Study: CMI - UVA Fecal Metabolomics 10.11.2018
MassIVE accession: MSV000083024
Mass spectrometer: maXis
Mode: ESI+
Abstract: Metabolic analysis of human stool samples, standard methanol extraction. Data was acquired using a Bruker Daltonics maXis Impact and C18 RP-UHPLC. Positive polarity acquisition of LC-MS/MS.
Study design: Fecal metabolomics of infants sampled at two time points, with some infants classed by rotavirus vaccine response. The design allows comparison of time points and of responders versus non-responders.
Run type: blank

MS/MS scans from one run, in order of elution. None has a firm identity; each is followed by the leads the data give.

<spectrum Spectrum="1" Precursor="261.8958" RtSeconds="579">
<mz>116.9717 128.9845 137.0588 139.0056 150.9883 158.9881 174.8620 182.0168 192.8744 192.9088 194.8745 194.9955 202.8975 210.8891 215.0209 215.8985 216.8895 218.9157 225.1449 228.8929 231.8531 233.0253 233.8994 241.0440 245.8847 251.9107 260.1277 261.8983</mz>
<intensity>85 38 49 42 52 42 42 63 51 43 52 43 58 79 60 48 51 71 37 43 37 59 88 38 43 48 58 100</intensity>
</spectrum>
Ion formula probably C4H2BrNNaO6+. This scan alone may not settle the call. Some main peaks are unassigned, so the spectrum may be mixed.

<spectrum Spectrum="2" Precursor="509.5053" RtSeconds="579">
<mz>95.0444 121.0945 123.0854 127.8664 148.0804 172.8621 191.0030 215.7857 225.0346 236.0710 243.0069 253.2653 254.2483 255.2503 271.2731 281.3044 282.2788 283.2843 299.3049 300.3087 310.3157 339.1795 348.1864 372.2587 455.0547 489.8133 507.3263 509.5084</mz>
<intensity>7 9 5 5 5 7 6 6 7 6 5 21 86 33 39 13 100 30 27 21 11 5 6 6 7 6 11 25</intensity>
<assignment>"" "" "" "" "" "" "" "" "" "" "" "C16H33N2+" "C16H32NO+" "" "C16H35N2O+" "" "C18H36NO+" "" "C18H39N2O+" "" "" "" "" "" "" "" "" "precursor"</assignment>
</spectrum>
Ion formula probably C32H65N2O2+. Class: Fatty Acyls. Confidence 0.57.

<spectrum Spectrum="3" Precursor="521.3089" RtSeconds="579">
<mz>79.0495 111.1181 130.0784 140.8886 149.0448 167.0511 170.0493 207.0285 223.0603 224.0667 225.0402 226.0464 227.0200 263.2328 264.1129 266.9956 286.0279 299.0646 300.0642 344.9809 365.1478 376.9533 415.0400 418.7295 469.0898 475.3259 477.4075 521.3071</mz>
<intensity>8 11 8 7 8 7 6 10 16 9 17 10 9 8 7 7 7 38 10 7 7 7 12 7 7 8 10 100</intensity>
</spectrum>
Fragments with one fitting formula: 111.1181 C8H15+. No formula scored well. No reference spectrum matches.

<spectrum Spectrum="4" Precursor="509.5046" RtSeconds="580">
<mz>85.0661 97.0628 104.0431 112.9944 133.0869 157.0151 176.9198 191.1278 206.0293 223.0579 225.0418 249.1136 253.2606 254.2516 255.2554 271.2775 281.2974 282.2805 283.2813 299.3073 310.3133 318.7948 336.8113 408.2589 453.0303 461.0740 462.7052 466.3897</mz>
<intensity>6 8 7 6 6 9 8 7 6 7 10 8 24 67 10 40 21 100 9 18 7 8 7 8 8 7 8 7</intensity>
<assignment>"C5H9O+" "" "" "" "" "" "" "" "" "" "" "" "" "" "" "" "C18H37N2+" "C18H36NO+" "" "C18H39N2O+" "C20H40NO+" "" "" "" "" "" "" ""</assignment>
</spectrum>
Ion formula probably C32H65N2O2+. Confidence 0.54.

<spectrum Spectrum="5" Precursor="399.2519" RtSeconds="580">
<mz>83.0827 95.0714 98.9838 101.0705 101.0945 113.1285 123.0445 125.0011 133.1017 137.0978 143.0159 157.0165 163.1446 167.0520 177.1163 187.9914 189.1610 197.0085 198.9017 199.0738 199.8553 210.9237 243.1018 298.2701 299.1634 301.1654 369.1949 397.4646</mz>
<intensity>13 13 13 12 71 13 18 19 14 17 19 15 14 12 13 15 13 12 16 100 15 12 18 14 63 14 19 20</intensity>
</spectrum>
[M+H]+ of C18H39O7P; best candidate, uncertain: Tri(butoxyethyl)phosphate, CCCCOCCOP(=O)(OCCOCCCC)OCCOCCCC. Some main peaks are unassigned, so the spectrum may be mixed.

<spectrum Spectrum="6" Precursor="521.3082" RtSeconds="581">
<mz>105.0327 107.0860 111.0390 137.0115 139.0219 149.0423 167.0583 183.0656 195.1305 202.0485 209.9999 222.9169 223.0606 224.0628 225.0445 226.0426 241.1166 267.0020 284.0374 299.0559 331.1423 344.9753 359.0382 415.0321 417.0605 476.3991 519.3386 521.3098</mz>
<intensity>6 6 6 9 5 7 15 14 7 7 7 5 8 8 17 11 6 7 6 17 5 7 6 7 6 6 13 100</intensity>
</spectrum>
Likely siloxane background ion. This scan alone may not settle the call. Confidence 0.93.

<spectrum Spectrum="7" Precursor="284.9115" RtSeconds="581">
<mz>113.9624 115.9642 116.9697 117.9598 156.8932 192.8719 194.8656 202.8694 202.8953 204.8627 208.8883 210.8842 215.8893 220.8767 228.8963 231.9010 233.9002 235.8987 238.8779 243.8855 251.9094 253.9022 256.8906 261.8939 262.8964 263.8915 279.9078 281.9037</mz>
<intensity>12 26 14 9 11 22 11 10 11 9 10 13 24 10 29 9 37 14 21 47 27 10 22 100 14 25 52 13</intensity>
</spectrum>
Likely inorganic or metal-containing ion. This scan alone may not settle the call. Confidence 0.78.

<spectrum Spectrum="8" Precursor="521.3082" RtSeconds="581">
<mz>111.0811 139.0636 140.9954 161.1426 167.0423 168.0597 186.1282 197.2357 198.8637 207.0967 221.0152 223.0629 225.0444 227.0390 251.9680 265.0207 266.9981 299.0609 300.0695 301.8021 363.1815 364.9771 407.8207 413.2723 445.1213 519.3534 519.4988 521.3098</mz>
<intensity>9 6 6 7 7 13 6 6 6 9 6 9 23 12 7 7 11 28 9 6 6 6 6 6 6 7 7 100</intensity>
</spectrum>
Likely siloxane background ion. This scan alone may not settle the call. Confidence 0.92.

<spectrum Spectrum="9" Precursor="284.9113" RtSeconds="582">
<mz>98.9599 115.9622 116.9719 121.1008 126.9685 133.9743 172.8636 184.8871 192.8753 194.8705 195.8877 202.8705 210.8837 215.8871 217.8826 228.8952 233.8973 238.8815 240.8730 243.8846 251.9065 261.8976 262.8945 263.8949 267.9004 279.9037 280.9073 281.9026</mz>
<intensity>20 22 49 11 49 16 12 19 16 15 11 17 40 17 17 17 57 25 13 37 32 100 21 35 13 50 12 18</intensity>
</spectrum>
Likely inorganic or metal-containing ion. This scan alone may not settle the call. Confidence 0.78.

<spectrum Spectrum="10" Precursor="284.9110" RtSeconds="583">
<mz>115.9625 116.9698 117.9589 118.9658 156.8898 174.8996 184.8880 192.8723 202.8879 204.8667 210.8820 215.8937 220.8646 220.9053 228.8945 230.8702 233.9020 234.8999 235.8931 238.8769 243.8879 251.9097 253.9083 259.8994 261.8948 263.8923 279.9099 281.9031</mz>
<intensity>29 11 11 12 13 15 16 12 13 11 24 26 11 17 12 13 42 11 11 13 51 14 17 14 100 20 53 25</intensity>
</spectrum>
Likely inorganic or metal-containing ion. This scan alone may not settle the call. Confidence 0.78.

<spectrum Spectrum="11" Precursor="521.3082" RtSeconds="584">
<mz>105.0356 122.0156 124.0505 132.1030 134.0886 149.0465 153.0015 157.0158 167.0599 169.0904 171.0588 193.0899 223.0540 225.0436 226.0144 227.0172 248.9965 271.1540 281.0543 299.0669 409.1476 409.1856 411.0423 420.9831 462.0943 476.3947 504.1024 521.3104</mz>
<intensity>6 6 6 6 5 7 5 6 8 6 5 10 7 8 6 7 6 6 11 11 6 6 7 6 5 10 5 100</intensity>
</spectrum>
Likely siloxane background ion. This scan alone may not settle the call. Confidence 0.90.

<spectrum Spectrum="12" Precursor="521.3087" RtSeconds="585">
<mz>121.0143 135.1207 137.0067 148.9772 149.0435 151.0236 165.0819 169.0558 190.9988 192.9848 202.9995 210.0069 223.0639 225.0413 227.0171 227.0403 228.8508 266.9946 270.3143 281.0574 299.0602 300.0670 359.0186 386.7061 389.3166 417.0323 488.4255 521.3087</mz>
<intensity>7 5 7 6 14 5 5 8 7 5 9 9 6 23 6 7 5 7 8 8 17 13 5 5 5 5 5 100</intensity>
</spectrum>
Likely siloxane background ion. This scan alone may not settle the call. Confidence 0.92.

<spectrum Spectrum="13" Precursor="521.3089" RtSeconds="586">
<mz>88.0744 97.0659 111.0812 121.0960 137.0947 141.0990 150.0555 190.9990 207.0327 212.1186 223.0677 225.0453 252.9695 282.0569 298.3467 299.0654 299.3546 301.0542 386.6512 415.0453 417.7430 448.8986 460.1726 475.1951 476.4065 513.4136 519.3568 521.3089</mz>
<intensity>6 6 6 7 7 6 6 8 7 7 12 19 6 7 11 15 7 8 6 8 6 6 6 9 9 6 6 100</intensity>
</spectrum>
Likely siloxane background ion. This scan alone may not settle the call. Confidence 0.90.

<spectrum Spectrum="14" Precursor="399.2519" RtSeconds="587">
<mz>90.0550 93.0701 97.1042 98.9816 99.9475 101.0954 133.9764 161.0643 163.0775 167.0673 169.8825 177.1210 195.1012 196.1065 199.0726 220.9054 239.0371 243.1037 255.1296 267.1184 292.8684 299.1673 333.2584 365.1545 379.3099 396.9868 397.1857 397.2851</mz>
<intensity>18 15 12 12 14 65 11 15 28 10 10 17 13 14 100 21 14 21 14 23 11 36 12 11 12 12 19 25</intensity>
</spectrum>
[M+H]+ of C18H39O7P; best candidate, uncertain: Tri(butoxyethyl)phosphate, CCCCOCCOP(=O)(OCCOCCCC)OCCOCCCC. Some main peaks are unassigned, so the spectrum may be mixed.

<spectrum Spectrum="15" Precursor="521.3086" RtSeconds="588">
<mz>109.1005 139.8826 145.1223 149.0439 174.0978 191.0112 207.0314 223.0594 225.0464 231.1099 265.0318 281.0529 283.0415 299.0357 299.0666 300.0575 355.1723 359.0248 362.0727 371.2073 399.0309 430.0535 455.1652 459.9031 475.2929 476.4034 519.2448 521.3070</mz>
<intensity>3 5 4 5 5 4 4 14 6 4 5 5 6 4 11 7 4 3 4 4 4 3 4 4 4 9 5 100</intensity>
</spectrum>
Likely siloxane background ion. This scan alone may not settle the call. Confidence 0.90.

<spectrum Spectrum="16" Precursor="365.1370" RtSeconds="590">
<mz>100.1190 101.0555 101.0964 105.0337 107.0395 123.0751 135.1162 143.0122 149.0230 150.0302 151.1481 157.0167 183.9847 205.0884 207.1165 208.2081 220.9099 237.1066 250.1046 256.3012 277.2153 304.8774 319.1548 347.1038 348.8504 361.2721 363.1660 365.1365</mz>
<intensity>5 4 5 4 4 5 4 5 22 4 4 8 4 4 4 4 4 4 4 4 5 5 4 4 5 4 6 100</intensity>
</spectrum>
Ion formula probably C20H22NaO5+.

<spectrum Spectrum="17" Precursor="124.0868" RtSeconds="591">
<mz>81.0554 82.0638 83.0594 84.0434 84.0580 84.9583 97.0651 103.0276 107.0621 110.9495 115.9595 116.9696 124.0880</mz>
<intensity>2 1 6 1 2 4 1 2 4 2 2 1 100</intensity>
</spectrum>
Ion formula C6H10N3+; adduct and structure open.

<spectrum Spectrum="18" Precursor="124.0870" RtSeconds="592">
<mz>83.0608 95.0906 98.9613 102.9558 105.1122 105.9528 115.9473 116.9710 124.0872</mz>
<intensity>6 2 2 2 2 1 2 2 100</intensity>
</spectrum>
Ion formula probably C6H10N3+.

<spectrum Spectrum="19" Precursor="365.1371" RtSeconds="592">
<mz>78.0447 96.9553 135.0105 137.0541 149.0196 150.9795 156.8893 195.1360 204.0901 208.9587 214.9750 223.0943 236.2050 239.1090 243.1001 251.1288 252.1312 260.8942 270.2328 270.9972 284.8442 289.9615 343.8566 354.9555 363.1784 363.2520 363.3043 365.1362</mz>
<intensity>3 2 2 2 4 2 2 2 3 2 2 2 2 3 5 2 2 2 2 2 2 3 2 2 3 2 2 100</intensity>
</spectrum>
Ion formula probably C20H22NaO5+.
